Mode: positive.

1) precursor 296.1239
136.076 -> 999 = C8H10NO+; 165.055 -> 600 = C9H9O3+; 84.081 -> 516 = C5H10N+; 216.066 -> 476 = C12H10NO3+; 182.081 -> 454 = C9H12NO3+;
85.040 -> 429 = C3H5N2O+; 262.071 -> 316; 237.088 -> 298 = C11H13N2O4+; 87.056 -> 290 = C3H7N2O+; 86.097 -> 276 = C5H12N+;
129.103 -> 251 = C6H13N2O+; 70.065 -> 242 = C4H8N+; 121.084 -> 224; 130.086 -> 216 = C6H12NO2+
ID: Likely Asparaginyl-Tyrosine, NC(=O)CC(N)C(=O)NC(Cc1ccc(O)cc1)C(=O)O or a close isomer (C13H17N3O5, [M+H]+). Class: Carboxylic acids and derivatives. tR 26 s.
Structure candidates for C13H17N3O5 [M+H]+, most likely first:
- Asparaginyl-Tyrosine, NC(=O)CC(N)C(=O)NC(Cc1ccc(O)cc1)C(=O)O: 0.72
- something else: 0.28

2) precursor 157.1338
86.097 -> 999 = C5H12N+; 125.003 -> 224; 110.071 -> 136; 112.076 -> 124 = C6H10NO+; 97.008 -> 110;
106.992 -> 84; 70.065 -> 75 = C4H8N+; 72.081 -> 60 = C4H10N+; 115.964 -> 48
ID: Likely formula C8H16N2O ([M+H]+, ion C8H17N2O+). tR 34 s.

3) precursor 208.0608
162.055 -> 999 = C9H8NO2+; 202.941 -> 321; 131.049 -> 184 = C9H7O+; 203.940 -> 133; 184.931 -> 110;
149.060 -> 96 = C9H9O2+; 103.054 -> 93 = C8H7+; 107.049 -> 70 = C7H7O+; 190.050 -> 67 = C10H8NO3+; 185.928 -> 63
ID: Likely formula C10H9NO4 ([M+H]+, ion C10H10NO4+). tR 37 s.

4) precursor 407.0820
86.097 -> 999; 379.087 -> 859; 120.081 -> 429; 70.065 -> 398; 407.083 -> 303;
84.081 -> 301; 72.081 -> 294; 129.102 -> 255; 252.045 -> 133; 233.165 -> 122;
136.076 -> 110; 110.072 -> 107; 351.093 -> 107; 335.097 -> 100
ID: Mass differences fit CO to 379.087. Low-mass fragments fit 136.076 C8H10NO+, 120.081 C8H10N+, 86.097 C5H12N+, 84.081 C5H10N+, 72.081 C4H10N+, 70.065 C4H8N+. Possible markers: 120.081 (phenylalanine immonium), 86.097 (leucine or isoleucine immonium), 84.081 (lysine or pipecolate immonium). tR 142 s.

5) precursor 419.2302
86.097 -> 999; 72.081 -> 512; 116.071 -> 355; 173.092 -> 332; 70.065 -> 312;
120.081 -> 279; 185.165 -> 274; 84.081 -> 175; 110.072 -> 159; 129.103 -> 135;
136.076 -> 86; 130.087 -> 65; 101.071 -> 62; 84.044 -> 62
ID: Low-mass fragments fit 173.092 C7H13N2O3+, 136.076 C8H10NO+, 130.087 C6H12NO2+, 129.103 C6H13N2O+, 120.081 C8H10N+, 116.071 C5H10NO2+, 110.072 C5H8N3+, 101.071 C4H9N2O+, 86.097 C5H12N+, 84.081 C5H10N+, 84.044 C4H6NO+, 72.081 C4H10N+, 70.065 C4H8N+. Possible markers: 120.081 (phenylalanine immonium), 110.072 (histidine immonium), 86.097 (leucine or isoleucine immonium). tR 151 s.

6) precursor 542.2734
86.097 -> 999 = C5H12N+; 70.066 -> 516 = C4H8N+; 72.081 -> 325 = C4H10N+; 84.081 -> 218 = C5H10N+; 187.144 -> 188 = C9H19N2O2+;
120.081 -> 185 = C8H10N+; 136.076 -> 168 = C8H10NO+; 84.045 -> 107 = C4H6NO+; 265.155 -> 100 = C14H21N2O3+; 199.144 -> 83 = C10H19N2O2+;
293.152 -> 74; 218.102 -> 74 = C9H16NO5+; 221.128 -> 73; 458.228 -> 68 = C24H32N3O6+
ID: Likely formula C25H39N3O10 ([M+H]+, ion C25H40N3O10+). Class: Carboxylic acids and derivatives. tR 165 s.
Structure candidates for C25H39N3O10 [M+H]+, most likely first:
- CCC(C)C(NC(=O)C(NCC(=O)C(O)C(O)C(O)CO)C(C)O)C(=O)NC(Cc1ccccc1)C(=O)O (in silico): 0.17
- something else: 0.83

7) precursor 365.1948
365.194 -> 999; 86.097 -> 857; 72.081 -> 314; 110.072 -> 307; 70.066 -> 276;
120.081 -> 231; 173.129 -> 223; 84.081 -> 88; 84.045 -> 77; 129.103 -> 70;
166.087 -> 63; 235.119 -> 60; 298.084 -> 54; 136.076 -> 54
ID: Low-mass fragments fit 173.129 C8H17N2O2+, 166.087 C9H12NO2+, 136.076 C8H10NO+, 129.103 C6H13N2O+, 120.081 C8H10N+, 86.097 C5H12N+, 84.081 C5H10N+, 84.045 C4H6NO+, 72.081 C4H10N+, 70.066 C4H8N+. Possible markers: 120.081 (phenylalanine immonium), 86.097 (leucine or isoleucine immonium), 70.066 (proline immonium). tR 172 s.

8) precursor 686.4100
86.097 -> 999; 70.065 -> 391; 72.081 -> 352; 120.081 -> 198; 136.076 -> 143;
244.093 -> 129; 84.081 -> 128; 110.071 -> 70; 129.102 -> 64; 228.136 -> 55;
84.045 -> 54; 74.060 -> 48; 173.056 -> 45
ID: Low-mass fragments fit 136.076 C8H10NO+, 120.081 C8H10N+, 110.071 C5H8N3+, 86.097 C5H12N+, 84.081 C5H10N+, 84.045 C4H6NO+, 72.081 C4H10N+, 70.065 C4H8N+. Possible markers: 120.081 (phenylalanine immonium), 86.097 (leucine or isoleucine immonium), 70.065 (proline immonium). tR 201 s.

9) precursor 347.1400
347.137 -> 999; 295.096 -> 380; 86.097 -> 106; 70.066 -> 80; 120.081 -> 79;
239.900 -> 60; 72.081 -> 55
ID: Low-mass fragments fit 120.081 C8H10N+, 86.097 C5H12N+, 72.081 C4H10N+, 70.066 C4H8N+. Possible markers: 120.081 (phenylalanine immonium), 86.097 (leucine or isoleucine immonium), 70.066 (proline immonium). tR 203 s.

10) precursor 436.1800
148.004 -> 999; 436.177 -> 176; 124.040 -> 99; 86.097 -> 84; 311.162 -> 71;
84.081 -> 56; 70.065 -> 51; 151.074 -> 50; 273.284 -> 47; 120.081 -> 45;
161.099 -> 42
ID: Low-mass fragments fit 124.040 C6H6NO2+, 86.097 C5H12N+, 84.081 C5H10N+, 70.065 C4H8N+. tR 240 s.

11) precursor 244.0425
216.048 -> 999 = C12H10NOS+; 244.043 -> 775 = precursor; 202.032 -> 149 = C11H8NOS+
ID: Likely formula C13H9NO2S ([M+H]+, ion C13H10NO2S+). tR 250 s.

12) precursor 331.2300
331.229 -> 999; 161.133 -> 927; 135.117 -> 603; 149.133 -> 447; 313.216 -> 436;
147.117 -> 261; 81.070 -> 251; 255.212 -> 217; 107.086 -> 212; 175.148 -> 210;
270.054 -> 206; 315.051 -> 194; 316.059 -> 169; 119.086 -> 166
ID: Low-mass fragments fit 119.086 C9H11+, 107.086 C8H11+, 81.070 C6H9+. Candidate ion formulas, none certain: C18H35O3S+ 0.41. tR 252 s.

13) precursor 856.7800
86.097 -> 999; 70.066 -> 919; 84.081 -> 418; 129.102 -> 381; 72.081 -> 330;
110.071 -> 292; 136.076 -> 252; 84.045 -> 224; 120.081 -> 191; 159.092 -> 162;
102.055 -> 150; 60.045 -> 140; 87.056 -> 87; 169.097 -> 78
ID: Low-mass fragments fit 159.092 C10H11N2+, 136.076 C8H10NO+, 129.102 C6H13N2O+, 120.081 C8H10N+, 110.071 C5H8N3+, 102.055 C4H8NO2+, 87.056 C3H7N2O+, 86.097 C5H12N+, 84.081 C5H10N+, 84.045 C4H6NO+, 72.081 C4H10N+, 70.066 C4H8N+, 60.045 C2H6NO+. Possible markers: 159.092 (tryptophan immonium), 136.076 (tyrosine immonium), 120.081 (phenylalanine immonium). tR 263 s.

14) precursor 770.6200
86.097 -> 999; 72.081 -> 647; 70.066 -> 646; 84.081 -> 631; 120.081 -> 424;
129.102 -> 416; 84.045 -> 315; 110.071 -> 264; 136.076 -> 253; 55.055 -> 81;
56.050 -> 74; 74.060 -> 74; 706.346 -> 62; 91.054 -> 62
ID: Low-mass fragments fit 136.076 C8H10NO+, 129.102 C6H13N2O+, 120.081 C8H10N+, 110.071 C5H8N3+, 91.054 C7H7+, 86.097 C5H12N+, 84.081 C5H10N+, 84.045 C4H6NO+, 74.060 C3H8NO+, 72.081 C4H10N+, 70.066 C4H8N+, 56.050 C3H6N+, 55.055 C4H7+. Possible markers: 136.076 (tyrosine immonium), 120.081 (phenylalanine immonium), 110.071 (histidine immonium). tR 280 s.

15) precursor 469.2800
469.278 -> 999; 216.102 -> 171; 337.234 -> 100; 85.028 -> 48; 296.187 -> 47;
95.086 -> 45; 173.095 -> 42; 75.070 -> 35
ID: Low-mass fragments fit 95.086 C7H11+, 85.028 C4H5O2+. tR 286 s.

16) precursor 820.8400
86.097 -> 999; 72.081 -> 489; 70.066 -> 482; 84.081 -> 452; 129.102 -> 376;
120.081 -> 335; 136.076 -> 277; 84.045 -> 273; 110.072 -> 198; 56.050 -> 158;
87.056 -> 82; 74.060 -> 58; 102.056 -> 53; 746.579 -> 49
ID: Low-mass fragments fit 129.102 C6H13N2O+, 120.081 C8H10N+, 102.056 C4H8NO2+, 87.056 C3H7N2O+, 86.097 C5H12N+, 84.081 C5H10N+, 84.045 C4H6NO+, 74.060 C3H8NO+, 72.081 C4H10N+, 70.066 C4H8N+, 56.050 C3H6N+. Possible markers: 120.081 (phenylalanine immonium), 86.097 (leucine or isoleucine immonium), 84.081 (lysine or pipecolate immonium). tR 301 s.

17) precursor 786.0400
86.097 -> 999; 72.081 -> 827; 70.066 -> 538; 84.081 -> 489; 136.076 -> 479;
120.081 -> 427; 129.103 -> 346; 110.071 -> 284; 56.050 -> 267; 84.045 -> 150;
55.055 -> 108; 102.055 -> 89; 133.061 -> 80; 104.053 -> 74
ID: Low-mass fragments fit 136.076 C8H10NO+, 129.103 C6H13N2O+, 120.081 C8H10N+, 110.071 C5H8N3+, 102.055 C4H8NO2+, 86.097 C5H12N+, 84.081 C5H10N+, 84.045 C4H6NO+, 72.081 C4H10N+, 70.066 C4H8N+, 56.050 C3H6N+, 55.055 C4H7+. Possible markers: 136.076 (tyrosine immonium), 120.081 (phenylalanine immonium), 110.071 (histidine immonium). tR 320 s.

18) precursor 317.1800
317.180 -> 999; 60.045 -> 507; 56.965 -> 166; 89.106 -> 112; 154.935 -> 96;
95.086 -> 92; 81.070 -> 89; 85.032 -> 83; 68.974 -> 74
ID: Low-mass fragments fit 95.086 C7H11+, 81.070 C6H9+, 60.045 C2H6NO+. tR 321 s.

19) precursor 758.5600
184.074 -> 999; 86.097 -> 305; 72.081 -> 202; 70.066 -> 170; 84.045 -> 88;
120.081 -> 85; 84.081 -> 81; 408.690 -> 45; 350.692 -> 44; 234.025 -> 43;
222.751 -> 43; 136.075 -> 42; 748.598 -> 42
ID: Low-mass fragments fit 120.081 C8H10N+, 86.097 C5H12N+, 84.081 C5H10N+, 84.045 C4H6NO+, 72.081 C4H10N+, 70.066 C4H8N+. Possible markers: 70.066 (proline immonium). Candidate ion formulas, none certain: C45H76NO8+ 0.17; C42H80NO8S+ 0.08. tR 351 s.

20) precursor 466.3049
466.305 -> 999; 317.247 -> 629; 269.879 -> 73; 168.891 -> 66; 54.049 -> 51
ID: Ion formula probably C26H41N3NaO3+. Another ion of the same compound would help confirm this. tR 411 s.

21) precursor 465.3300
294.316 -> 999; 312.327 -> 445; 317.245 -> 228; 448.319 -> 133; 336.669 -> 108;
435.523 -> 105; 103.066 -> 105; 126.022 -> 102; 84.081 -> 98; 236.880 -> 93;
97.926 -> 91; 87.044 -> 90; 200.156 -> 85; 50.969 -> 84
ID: Low-mass fragments fit 87.044 C4H7O2+, 84.081 C5H10N+. tR 423 s.

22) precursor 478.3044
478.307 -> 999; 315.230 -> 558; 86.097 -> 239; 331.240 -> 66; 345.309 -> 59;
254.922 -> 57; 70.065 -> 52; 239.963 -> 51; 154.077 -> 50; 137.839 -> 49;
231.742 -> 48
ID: Low-mass fragments fit 86.097 C5H12N+, 70.065 C4H8N+. Possible markers: 86.097 (leucine or isoleucine immonium). tR 474 s.

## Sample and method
Organism or sample type: Mus musculus
Mass spectrometer: Q Exactive
Study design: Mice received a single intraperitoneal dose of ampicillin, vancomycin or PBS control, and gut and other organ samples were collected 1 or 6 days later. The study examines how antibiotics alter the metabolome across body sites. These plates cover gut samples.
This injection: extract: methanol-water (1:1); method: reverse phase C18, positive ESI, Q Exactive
Title: ABX 3D Mouse Plates 1-16
Keywords: 3DMouse
